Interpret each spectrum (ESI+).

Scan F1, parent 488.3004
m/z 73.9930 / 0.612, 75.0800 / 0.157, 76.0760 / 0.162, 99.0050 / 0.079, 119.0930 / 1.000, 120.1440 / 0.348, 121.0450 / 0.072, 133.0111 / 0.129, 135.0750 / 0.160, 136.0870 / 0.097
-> Unknown. Elutes at 719 s.

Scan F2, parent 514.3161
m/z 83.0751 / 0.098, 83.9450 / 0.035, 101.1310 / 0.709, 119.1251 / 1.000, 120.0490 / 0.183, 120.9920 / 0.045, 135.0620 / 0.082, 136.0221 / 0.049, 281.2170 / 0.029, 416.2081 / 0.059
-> Ion formula probably C30H44NO6+. A better scan would help confirm this. Much of the strong signal is not assigned to this ion. Elutes at 720 s.

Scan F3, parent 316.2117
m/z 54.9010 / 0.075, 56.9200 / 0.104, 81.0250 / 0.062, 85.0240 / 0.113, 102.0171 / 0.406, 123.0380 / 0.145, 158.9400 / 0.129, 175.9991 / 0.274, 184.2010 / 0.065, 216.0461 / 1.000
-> Ion formula C16H30NO5+; adduct and structure open. A better scan would help confirm this. Much of the strong signal is not assigned to this ion. Elutes at 720 s.

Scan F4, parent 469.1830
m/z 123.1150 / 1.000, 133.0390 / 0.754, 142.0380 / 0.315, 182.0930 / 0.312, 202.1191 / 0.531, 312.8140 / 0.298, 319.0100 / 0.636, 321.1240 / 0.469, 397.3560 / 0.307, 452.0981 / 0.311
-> Ion formula probably C24H30NaO8+. Elutes at 720 s.

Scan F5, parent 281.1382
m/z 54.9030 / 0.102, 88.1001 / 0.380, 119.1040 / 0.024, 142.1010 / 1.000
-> Ion formula C15H21O5+; adduct and structure open. A better scan would help confirm this. Much of the strong signal is not assigned to this ion. Elutes at 720 s.

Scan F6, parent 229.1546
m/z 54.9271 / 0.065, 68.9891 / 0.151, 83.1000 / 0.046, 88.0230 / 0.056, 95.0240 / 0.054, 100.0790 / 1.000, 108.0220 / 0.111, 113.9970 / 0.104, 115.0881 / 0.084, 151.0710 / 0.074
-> Ion formula probably C11H21N2O3+. A better scan would help confirm this. Much of the strong signal is not assigned to this ion. Elutes at 720 s.

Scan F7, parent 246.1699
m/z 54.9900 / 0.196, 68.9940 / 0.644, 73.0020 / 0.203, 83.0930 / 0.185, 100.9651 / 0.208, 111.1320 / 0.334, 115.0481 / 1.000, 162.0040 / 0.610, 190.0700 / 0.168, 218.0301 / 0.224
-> Ion formula probably C12H24NO4+. Much of the strong signal is not assigned to this ion. Elutes at 720 s.

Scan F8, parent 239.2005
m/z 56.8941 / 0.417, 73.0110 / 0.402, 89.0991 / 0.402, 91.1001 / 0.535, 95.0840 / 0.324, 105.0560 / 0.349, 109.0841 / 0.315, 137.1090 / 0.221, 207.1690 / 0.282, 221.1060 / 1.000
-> Ion formula probably C15H27O2+. Much of the strong signal is not assigned to this ion. Elutes at 720 s.

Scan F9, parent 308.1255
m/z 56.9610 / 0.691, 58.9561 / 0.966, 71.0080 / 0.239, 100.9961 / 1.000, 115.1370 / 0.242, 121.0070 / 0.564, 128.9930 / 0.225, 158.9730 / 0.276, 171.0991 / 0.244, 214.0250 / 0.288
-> Ion formula C17H19NNaO3+; adduct and structure open. This ion alone may not settle the call. Much of the strong signal is not assigned to this ion. Elutes at 720 s.

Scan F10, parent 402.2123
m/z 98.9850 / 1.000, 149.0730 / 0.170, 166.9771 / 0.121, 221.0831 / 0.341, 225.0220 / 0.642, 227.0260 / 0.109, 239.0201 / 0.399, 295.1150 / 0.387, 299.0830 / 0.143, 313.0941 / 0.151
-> Reads as siloxane background ion. A better scan would help confirm this. Elutes at 721 s.

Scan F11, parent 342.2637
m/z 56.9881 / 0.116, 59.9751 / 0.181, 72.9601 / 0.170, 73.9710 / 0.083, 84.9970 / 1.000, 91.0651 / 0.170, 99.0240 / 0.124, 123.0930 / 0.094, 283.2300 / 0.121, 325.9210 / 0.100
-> Ion formula C19H36NO4+; adduct and structure open. A better scan would help confirm this. Much of the strong signal is not assigned to this ion. Elutes at 721 s.

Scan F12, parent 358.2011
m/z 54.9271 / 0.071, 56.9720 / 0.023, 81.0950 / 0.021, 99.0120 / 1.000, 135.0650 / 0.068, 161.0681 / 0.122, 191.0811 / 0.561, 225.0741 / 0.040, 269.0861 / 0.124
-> Ion formula probably C21H28NO4+. Much of the strong signal is not assigned to this ion. Elutes at 722 s.

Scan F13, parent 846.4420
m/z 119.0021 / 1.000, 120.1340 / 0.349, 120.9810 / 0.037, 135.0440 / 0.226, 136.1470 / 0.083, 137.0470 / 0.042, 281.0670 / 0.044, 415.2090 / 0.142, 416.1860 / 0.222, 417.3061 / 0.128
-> Ion formula probably C48H64NO12+. This ion alone may not settle the call. Much of the strong signal is not assigned to this ion. Elutes at 722 s.

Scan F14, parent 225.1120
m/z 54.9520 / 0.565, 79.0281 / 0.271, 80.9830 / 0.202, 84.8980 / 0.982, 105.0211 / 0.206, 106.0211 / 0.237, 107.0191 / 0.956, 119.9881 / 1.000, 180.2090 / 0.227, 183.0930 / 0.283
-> Ion formula C12H17O4+; adduct and structure open. A better scan would help confirm this. Much of the strong signal is not assigned to this ion. Elutes at 722 s.

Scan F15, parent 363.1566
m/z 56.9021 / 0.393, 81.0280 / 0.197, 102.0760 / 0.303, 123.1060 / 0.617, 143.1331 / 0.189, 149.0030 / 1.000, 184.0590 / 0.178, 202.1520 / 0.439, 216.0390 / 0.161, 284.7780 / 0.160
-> Ion formula probably C21H24NaO4+. This ion alone may not settle the call. Much of the strong signal is not assigned to this ion. Elutes at 722 s.

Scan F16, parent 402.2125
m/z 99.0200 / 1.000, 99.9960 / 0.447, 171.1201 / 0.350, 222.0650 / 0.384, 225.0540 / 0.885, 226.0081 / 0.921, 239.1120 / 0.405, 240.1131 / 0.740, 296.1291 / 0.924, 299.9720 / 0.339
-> Reads as siloxane background ion. A better scan would help confirm this. Elutes at 722 s.

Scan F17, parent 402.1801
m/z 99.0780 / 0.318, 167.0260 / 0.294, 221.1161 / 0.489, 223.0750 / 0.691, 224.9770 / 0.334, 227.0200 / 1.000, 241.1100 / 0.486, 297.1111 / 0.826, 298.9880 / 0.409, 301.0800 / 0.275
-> Not annotated. Elutes at 722 s.

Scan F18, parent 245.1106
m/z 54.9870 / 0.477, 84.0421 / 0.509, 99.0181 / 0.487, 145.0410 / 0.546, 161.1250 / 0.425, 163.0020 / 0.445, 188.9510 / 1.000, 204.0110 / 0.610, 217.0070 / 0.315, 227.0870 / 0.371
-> No confident match or formula. Elutes at 723 s.

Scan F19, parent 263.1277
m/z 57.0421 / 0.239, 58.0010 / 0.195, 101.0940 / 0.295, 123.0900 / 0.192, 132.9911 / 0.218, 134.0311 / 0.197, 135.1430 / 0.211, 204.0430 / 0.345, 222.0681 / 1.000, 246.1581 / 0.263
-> Ion formula probably C15H19O4+. A better scan would help confirm this. Much of the strong signal is not assigned to this ion. Elutes at 723 s.

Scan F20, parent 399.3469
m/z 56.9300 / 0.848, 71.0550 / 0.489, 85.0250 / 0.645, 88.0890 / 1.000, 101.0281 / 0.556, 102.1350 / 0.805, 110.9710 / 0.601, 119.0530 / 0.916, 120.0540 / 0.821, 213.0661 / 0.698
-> Ion formula probably C24H47O4+. A better scan would help confirm this. Much of the strong signal is not assigned to this ion. Elutes at 724 s.

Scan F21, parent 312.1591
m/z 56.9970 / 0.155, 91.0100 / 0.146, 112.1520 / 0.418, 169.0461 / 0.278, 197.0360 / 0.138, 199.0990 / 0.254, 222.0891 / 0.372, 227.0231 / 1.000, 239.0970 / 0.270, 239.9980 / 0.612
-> Ion formula probably C19H22NO3+. Much of the strong signal is not assigned to this ion. Elutes at 724 s.

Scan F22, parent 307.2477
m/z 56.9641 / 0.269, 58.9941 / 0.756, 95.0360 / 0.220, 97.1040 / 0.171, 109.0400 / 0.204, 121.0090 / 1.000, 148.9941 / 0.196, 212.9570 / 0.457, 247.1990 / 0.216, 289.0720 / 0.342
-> No annotation. Elutes at 725 s.

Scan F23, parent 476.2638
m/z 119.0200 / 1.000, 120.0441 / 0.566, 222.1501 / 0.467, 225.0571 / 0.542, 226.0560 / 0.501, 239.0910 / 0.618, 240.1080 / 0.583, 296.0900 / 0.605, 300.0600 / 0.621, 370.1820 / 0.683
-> Reads as siloxane background ion. A better scan would help confirm this. Elutes at 725 s.

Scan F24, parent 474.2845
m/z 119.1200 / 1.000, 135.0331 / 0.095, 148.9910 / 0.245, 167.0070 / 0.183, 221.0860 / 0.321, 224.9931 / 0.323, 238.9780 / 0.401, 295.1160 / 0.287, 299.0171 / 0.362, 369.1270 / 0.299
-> Ion formula probably C27H40NO6+. Much of the strong signal is not assigned to this ion. Elutes at 725 s.

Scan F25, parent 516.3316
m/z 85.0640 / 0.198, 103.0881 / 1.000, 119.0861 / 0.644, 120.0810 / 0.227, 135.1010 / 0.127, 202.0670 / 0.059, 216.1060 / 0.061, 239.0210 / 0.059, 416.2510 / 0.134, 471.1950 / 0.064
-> Not annotated. Elutes at 726 s.

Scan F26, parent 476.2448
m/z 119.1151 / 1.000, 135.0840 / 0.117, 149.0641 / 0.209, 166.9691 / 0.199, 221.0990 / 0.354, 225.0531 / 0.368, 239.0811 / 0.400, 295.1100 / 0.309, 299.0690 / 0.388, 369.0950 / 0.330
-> Reads as siloxane background ion. A better scan would help confirm this. Elutes at 726 s.

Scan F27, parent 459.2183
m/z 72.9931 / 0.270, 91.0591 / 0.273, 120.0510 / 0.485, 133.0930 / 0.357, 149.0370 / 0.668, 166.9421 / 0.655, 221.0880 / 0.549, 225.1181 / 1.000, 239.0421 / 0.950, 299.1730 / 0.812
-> Reads as siloxane background ion. A better scan would help confirm this. Elutes at 726 s.

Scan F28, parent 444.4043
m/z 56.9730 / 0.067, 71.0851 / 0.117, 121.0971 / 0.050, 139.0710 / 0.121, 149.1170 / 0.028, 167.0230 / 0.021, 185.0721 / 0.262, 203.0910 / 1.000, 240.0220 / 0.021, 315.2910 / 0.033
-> Ion formula C26H54NO4+; adduct and structure open. A better scan would help confirm this. Much of the strong signal is not assigned to this ion. Elutes at 726 s.

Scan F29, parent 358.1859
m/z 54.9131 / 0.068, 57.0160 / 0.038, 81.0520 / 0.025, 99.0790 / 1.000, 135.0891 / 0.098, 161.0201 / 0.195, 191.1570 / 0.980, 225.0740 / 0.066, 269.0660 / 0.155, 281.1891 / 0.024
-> Ion formula C17H28NO7+; adduct and structure open. A better scan would help confirm this. Much of the strong signal is not assigned to this ion. Elutes at 726 s.

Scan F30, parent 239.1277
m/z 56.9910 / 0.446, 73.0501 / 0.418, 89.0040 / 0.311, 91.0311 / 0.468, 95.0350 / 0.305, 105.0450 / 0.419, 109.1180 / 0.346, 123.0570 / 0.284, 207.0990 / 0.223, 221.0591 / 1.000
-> No confident match or formula. Elutes at 726 s.

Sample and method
Species: Homo sapiens
Instrument: Orbitrap Eclipse
Preparation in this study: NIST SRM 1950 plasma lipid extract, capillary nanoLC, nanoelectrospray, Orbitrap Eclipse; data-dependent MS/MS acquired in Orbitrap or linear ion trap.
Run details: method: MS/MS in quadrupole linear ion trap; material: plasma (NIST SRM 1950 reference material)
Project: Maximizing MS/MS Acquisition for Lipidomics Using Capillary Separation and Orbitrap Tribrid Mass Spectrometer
